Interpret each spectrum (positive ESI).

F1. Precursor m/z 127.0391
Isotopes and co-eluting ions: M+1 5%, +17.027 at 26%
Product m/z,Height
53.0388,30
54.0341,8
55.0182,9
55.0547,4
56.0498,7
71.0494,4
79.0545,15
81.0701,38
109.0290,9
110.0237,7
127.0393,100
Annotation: The ion is C6H7O3+. RT 15.9 min. Collision energy 40.

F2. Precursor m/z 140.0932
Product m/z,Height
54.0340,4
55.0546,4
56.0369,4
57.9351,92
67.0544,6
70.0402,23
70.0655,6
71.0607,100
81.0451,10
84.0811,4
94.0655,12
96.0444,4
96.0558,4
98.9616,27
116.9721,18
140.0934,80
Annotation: C5H10N5+; most likely C5H9N5 as [M+H]+. No structure assigned. The spectrum may be mixed. RT 15.7 min. Collision energy 40.

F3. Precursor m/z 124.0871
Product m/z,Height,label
51.0232,5,C4H3+ (loss of C2H7N3)
52.0186,3,
53.0389,33,C4H5+ (loss of C2H5N3)
66.0341,2,
68.0498,5,C4H6N+ (loss of C2H4N2)
78.0342,7,C5H4N+ (loss of CH6N2)
79.0421,4,
80.0498,94,C5H6N+ (loss of CH4N2)
83.0606,12,C4H7N2+ (loss of C2H3N)
96.0447,100,
107.0605,2,
124.0870,46,precursor
Annotation: C6H10N3+; most likely C6H9N3 as [M+H]+. No structure assigned. The spectrum may be mixed. RT 15.9 min. Collision energy 40.
Chance of each structure for C6H9N3 [M+H]+: benzene-1,3,5-triamine, Nc1cc(N)cc(N)c1 0.12 | 2,5-dimethylpyrimidin-4-amine, Cc1ncc(C)c(N)n1 0.05 | 2-amino-4,6-dimethylpyrimidine, Cc1cc(C)nc(N)n1 0.04 | not listed 0.79

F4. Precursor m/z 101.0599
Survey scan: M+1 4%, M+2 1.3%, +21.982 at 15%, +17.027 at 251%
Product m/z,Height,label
55.0545,98,C4H7+ (loss of CH2O2)
56.0497,9,
57.0531,9,
59.0496,21,C3H7O+ (loss of C2H2O)
59.0607,100,
60.0447,8,
99.1118,7,
Annotation: C5H9O2+; most likely C5H8O2 as [M+H]+. No structure assigned. A better scan would help confirm this. RT 15.8 min. Collision energy 40.
Chance of each structure for C5H8O2 [M+H]+: 5-valerolactone, O=C1CCCCO1 0.29 | 3,3-Dimethylacrylic acid, CC(C)=CC(=O)O 0.05 | 4-pentenoic acid, C=CCCC(=O)O 0.05 | Tiglic acid, CC=C(C)C(=O)O 0.04 | Gamma-Valerolactone, CC1CCC(=O)O1 0.03 | not listed 0.54

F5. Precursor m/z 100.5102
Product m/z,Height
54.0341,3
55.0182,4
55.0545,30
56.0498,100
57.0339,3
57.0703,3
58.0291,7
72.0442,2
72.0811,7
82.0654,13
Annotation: Unassigned. The spectrum may be mixed. RT 15.8 min. Collision energy 40.

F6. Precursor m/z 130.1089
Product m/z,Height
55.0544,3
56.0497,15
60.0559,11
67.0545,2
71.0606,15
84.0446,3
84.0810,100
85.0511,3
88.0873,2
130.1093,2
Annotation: C4H12N5+; most likely C4H11N5 as [M+H]+. No structure assigned. Some main peaks are unassigned, so the spectrum may be mixed. The spectrum may be mixed. RT 15.8 min. Collision energy 40.

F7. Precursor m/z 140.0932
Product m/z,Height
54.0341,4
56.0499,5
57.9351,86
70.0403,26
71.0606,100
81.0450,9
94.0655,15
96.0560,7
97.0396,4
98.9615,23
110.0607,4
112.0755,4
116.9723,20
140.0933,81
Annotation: C5H10N5+; most likely C5H9N5 as [M+H]+. No structure assigned. The spectrum may be mixed. RT 15.8 min. Collision energy 40.

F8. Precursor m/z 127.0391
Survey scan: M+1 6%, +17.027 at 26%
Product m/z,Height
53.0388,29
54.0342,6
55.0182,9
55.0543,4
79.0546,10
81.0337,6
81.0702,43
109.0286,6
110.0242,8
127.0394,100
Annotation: The ion is C6H7O3+. RT 15.8 min. Collision energy 40.

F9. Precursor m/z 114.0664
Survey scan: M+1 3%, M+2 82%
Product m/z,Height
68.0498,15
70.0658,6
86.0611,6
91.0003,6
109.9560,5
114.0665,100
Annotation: C4H8N3O+; most likely C4H7N3O as [M+H]+. No structure assigned. RT 15.7 min. Collision energy 40.

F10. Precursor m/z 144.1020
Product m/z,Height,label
55.0545,43,C4H7+ (loss of C3H7NO2)
56.0498,18,C3H6N+ (loss of C4H8O2)
59.0494,10,C3H7O+ (loss of C4H7NO)
61.9281,5,
68.0494,5,C4H6N+ (loss of C3H8O2)
70.0655,27,C4H8N+ (loss of C3H6O2)
72.0808,7,C4H10N+ (loss of C3H4O2)
84.0811,16,C5H10N+ (loss of C2H4O2)
85.0292,5,C4H5O2+ (loss of C3H9N)
85.0400,30,
85.0651,10,C5H9O+ (loss of C2H5NO)
98.0603,22,C5H8NO+ (loss of C2H6O)
98.0967,100,C6H12N+ (loss of CH2O2)
101.0603,8,C5H9O2+ (loss of C2H5N)
113.0298,20,
126.0378,6,
126.0915,6,C7H12NO+ (loss of H2O)
144.1025,15,precursor
Annotation: Tentative composition C7H14NO2+. The call may need more than this one scan. The spectrum may be mixed. RT 15.7 min. Collision energy 40.

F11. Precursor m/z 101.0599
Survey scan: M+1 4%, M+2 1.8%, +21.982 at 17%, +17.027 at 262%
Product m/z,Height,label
55.0545,100,C4H7+ (loss of CH2O2)
56.0499,7,
57.0532,7,
59.0495,22,C3H7O+ (loss of C2H2O)
59.0607,96,
101.0604,5,precursor
Annotation: C5H9O2+; most likely C5H8O2 as [M+H]+. No structure assigned. RT 15.9 min. Collision energy 40.
Chance of each structure for C5H8O2 [M+H]+: 5-valerolactone, O=C1CCCCO1 0.16 | 3,3-Dimethylacrylic acid, CC(C)=CC(=O)O 0.06 | 4-pentenoic acid, C=CCCC(=O)O 0.05 | Tiglic acid, CC=C(C)C(=O)O 0.05 | Gamma-Valerolactone, CC1CCC(=O)O1 0.03 | not listed 0.65

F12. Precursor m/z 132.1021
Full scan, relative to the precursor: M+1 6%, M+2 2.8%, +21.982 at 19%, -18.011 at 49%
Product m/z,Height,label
55.0545,4,C4H7+ (loss of C2H7NO2)
58.0654,8,C3H8N+ (loss of C3H6O2)
69.0702,14,C5H9+ (loss of CH5NO2)
70.0653,7,C4H8N+ (loss of C2H6O2)
86.0967,100,C5H12N+ (loss of CH2O2)
87.0444,5,C4H7O2+ (loss of C2H7N)
132.1030,5,precursor
Annotation: [M+H]+ of C6H13NO2; a weak lead is Isoleucine, CCC(C)C(N)C(=O)O or something close to it. Class: Carboxylic acids and derivatives. RT 15.9 min. Collision energy 40.
Chance of each structure for C6H13NO2 [M+H]+: Isoleucine, CCC(C)C(N)C(=O)O 0.26 | Leucine, CC(C)CC(N)C(=O)O 0.09 | Norleucine, CCCCC(N)C(=O)O 0.03 | not listed 0.62

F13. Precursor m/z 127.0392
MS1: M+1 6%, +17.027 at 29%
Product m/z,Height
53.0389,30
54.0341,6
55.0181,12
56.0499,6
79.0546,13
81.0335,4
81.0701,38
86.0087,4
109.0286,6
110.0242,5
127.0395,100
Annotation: The ion is C6H7O3+. RT 15.7 min. Collision energy 40.

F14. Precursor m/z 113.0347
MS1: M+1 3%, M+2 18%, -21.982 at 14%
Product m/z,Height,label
53.0026,11,C3HO+ (loss of CH4N2O)
59.9304,22,
61.9281,37,
67.0546,13,
68.0245,51,
70.0290,100,C3H4NO+ (loss of HNCO)
71.0607,21,
80.9957,12,
90.0011,28,
95.0248,12,C4H3N2O+ (loss of H2O)
95.0499,10,
96.0081,73,C4H2NO2+ (loss of NH3)
113.0347,96,precursor
Annotation: [M+H]+ of C4H4N2O2; best candidate, uncertain: Uracil, O=c1cc[nH]c(=O)[nH]1. RT 15.7 min. Collision energy 40.
Chance of each structure for C4H4N2O2 [M+H]+: Uracil, O=c1cc[nH]c(=O)[nH]1 0.52 | 4-iminooxazin-3-one, N=c1cco[nH]c1=O 0.06 | not listed 0.42

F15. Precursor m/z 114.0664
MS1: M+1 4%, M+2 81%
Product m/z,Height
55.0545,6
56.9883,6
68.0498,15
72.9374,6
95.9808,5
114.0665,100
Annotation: C4H8N3O+; most likely C4H7N3O as [M+H]+. No structure assigned. RT 15.9 min. Collision energy 40.

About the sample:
Source: Homo sapiens
MS platform: Thermo Fusion Tribrid Orbitrap
Extract: 80% methanol with 0.1% formic acid
Material: feces
Sample metadata: treatment: defined diet; chromatography: Reversed phase; BEH C18 column (2.1 × 100 mm, 1.7 µm particle size; )
Title: Global profiling for human feces
